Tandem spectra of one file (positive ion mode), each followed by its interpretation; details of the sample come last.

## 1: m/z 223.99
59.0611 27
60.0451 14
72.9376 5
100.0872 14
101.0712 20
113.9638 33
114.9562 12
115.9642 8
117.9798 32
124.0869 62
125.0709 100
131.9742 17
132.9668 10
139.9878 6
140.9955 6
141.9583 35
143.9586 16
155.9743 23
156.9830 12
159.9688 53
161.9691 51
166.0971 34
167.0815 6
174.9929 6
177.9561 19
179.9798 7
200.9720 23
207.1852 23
Likely inorganic or metal-containing ion. It comes off at 1305 s.

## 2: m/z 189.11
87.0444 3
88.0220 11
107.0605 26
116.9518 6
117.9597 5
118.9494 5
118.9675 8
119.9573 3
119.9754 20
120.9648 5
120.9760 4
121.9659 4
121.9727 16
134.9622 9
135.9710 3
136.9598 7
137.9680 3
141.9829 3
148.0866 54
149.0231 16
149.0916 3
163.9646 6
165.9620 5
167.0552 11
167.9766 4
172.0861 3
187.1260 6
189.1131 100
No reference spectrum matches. Formula: undetermined. Fragments with one fitting formula: 107.0605 C6H7N2+. It comes off at 1305 s.

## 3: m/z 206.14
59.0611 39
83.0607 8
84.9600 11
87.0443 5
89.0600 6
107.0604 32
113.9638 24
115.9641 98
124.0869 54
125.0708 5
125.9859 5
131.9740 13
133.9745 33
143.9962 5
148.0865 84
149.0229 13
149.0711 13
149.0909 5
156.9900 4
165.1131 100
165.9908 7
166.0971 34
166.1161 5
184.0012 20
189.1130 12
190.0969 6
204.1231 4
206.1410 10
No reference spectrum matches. Formula: undetermined. Fragments with one fitting formula: 124.0869 C6H10N3+, 107.0604 C6H7N2+, 89.0600 C4H9O2+, 83.0607 C4H7N2+, 59.0611 C2H7N2+. It comes off at 1306 s.

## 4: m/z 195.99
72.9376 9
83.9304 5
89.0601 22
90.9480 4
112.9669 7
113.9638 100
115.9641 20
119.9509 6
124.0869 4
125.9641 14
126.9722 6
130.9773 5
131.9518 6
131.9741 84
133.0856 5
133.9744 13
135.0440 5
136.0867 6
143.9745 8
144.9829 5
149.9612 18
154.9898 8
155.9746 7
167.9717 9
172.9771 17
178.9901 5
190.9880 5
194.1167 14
Likely inorganic or metal-containing ion. It comes off at 1307 s.

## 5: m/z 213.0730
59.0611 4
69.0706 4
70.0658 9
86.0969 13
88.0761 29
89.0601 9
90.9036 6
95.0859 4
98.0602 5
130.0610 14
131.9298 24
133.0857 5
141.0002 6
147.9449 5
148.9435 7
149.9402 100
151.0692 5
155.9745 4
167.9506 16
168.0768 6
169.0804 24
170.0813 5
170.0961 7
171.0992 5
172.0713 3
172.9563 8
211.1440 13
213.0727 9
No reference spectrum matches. Formula: undetermined. Fragments with one fitting formula: 168.0768 C7H10N3O2+, 89.0601 C4H9O2+. It comes off at 1308 s.

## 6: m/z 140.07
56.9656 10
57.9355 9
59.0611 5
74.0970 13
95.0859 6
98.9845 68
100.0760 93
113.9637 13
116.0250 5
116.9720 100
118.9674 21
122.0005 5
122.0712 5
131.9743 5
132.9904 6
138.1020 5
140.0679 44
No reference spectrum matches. Formula: undetermined. Fragments with one fitting formula: 100.0760 C5H10NO+, 74.0970 C4H12N+, 59.0611 C2H7N2+. It comes off at 1310 s.

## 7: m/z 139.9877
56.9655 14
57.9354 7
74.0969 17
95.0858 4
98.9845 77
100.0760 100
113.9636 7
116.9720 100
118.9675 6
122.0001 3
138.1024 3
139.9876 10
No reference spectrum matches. Formula: undetermined. It comes off at 1311 s.

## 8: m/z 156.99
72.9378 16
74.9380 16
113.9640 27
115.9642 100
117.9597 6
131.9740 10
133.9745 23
Likely inorganic or metal-containing ion. It comes off at 1311 s.

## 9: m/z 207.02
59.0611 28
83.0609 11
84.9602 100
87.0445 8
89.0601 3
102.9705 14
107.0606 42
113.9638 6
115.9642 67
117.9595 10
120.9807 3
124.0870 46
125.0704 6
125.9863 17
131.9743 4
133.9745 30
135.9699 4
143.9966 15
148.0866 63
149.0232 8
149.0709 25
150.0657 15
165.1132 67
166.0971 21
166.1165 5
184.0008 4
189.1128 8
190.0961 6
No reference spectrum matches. Formula: undetermined. Fragments with one fitting formula: 59.0611 C2H7N2+. It comes off at 1311 s.

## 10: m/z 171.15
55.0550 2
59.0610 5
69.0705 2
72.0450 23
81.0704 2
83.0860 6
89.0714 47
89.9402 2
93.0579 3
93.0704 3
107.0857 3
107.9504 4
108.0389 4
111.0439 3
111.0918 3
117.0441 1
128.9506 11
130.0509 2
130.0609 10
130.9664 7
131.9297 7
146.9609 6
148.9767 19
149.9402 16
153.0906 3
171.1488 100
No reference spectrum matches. Formula: undetermined. Fragments with one fitting formula: 111.0918 C6H11N2+, 89.0714 C3H9N2O+, 83.0860 C6H11+, 72.0450 C3H6NO+, 59.0610 C2H7N2+. It comes off at 1311 s.

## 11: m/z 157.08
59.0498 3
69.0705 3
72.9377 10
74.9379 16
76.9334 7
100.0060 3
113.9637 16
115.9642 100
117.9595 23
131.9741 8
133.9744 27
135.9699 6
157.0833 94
Likely inorganic or metal-containing ion. It comes off at 1312 s.

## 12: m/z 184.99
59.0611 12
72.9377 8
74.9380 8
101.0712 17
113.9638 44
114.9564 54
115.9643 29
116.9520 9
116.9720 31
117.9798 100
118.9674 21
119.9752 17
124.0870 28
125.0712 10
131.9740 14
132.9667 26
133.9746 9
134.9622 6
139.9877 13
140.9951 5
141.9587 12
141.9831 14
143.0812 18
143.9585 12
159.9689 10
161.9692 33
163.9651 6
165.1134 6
Likely inorganic or metal-containing ion. It comes off at 1312 s.

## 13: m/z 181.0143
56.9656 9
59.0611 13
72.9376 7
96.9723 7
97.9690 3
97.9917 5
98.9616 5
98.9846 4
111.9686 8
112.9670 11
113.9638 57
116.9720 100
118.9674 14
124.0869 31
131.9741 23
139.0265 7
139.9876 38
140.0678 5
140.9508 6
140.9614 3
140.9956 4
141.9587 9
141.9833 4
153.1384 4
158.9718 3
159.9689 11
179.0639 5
Likely inorganic or metal-containing ion. It comes off at 1312 s.

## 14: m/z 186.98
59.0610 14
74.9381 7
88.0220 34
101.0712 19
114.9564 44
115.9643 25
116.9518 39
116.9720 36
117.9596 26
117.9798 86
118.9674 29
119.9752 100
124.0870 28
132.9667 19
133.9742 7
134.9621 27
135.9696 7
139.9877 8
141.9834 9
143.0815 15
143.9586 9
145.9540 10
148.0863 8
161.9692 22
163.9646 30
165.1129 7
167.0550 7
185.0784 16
Likely inorganic or metal-containing ion. It comes off at 1312 s.

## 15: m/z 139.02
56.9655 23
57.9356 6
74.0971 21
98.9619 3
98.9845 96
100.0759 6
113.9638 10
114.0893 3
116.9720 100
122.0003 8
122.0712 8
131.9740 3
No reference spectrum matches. Formula: undetermined. It comes off at 1312 s.

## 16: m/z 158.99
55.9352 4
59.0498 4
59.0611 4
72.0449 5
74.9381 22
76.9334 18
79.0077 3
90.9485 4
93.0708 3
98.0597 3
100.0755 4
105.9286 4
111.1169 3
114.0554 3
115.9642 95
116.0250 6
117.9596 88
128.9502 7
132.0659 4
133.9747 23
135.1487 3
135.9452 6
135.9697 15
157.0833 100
Likely inorganic or metal-containing ion. It comes off at 1313 s.

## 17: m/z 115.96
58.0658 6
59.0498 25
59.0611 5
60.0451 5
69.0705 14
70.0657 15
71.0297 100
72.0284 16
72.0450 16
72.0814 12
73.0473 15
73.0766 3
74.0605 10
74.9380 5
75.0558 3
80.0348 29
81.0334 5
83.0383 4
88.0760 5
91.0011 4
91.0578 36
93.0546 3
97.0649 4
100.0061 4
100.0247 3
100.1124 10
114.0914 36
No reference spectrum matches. Formula: undetermined. It comes off at 1314 s.

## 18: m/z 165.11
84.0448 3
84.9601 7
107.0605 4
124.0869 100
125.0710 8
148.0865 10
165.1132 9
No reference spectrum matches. Formula: undetermined. It comes off at 1315 s.

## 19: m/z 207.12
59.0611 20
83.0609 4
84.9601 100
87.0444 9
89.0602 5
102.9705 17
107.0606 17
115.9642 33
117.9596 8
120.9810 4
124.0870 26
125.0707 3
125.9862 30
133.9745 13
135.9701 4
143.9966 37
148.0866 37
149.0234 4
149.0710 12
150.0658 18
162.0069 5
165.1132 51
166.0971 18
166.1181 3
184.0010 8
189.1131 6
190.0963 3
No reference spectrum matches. Formula: undetermined. Fragments with one fitting formula: 124.0870 C6H10N3+. It comes off at 1315 s.

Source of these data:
Source: Nostoc punctiforme
Acquired on: Q Exactive
Preparation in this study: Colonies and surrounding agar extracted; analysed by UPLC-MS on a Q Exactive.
Strain: ATCC 29133 (PCC 73102)
Medium: BG110 agar (no nitrogen)
Extract: colony and surrounding agar
Genotype: pks2 knockout
Study: Nostoc punctiforme ATCC 29133
